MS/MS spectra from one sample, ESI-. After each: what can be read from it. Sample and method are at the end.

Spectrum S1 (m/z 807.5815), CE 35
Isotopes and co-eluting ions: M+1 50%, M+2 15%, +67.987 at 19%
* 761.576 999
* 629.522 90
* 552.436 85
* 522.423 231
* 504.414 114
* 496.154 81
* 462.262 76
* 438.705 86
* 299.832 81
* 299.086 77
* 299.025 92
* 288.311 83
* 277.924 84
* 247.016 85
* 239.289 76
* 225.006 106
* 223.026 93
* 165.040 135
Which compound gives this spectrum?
Precursor loses CH2O2 to 761.576. RT = 2.7 min

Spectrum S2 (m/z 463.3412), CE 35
* 419.351 999 C27H47O3- loss of CO2
* 395.274 180
* 327.289 170 C20H39O3- loss of C8H8O2
* 250.962 151
* 239.038 133
* 189.128 139 C13H17O-
* 180.132 131
* 119.077 126
* 95.000 136
Which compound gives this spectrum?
Ion formula probably C28H47O5-. This scan alone may not settle the call. The spectrum may be mixed. RT = 2.7 min.
Possible structures for C28H48O5 [M-H]- (probability): 5-Thca, CC(C)CCCC(C)C1CCC2C3C(O)CC4(C(=O)O)CC(O)CCC4(C)C3CC(O)C12C (7%); CC(CCC(C)C1CCC2C3C(O)CC4CC(O)CCC4(C)C3CC(O)C12C)C(C)C(=O)O (4%); something else (89%)

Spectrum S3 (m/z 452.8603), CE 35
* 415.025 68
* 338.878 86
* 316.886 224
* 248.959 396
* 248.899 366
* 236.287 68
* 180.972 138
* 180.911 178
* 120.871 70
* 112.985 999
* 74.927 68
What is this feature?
Likely inorganic or metal-containing ion. The spectrum may be mixed. RT = 2.7 min

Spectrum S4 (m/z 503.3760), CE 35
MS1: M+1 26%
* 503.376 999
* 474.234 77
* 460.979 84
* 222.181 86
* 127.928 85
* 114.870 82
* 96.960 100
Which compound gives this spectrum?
Ion formula probably C31H51O5-. This scan alone may not settle the call. RT = 2.7 min

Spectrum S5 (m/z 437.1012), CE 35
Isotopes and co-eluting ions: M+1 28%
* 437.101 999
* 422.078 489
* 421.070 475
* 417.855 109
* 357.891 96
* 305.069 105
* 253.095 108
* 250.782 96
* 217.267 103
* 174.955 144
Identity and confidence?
Ranked ion formulas (unconfirmed): C19H21N2O8S- (66% of fragment height). RT = 2.7 min

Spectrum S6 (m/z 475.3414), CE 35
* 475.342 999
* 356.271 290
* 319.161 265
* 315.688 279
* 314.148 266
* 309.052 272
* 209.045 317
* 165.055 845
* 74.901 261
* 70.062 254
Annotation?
Ion formula probably C29H47O5-. The spectrum may be mixed. RT = 2.7 min

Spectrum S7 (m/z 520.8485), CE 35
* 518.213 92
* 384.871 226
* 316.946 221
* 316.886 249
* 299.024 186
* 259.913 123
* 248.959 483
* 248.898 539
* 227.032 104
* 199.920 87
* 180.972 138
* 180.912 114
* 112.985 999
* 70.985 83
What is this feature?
Likely inorganic or metal-containing ion. The spectrum may be mixed. RT = 2.7 min

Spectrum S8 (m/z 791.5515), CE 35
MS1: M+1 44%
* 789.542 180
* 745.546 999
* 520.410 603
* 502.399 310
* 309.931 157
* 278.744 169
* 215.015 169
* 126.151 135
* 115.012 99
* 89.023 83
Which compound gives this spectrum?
Precursor loses CH2O2 to 745.546. RT = 2.7 min

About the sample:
Sample origin: Homo sapiens
Acquired on: Obitrap ID-X Tribrid
Study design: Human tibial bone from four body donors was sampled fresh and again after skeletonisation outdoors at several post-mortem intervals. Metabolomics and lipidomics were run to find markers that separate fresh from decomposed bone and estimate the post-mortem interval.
This injection: decomposition stage: Skeletonised; material: tibial bone; clinical group: deceased body donor; method: HILIC, negative ESI, metabolomics; time: 834 days post-mortem
Data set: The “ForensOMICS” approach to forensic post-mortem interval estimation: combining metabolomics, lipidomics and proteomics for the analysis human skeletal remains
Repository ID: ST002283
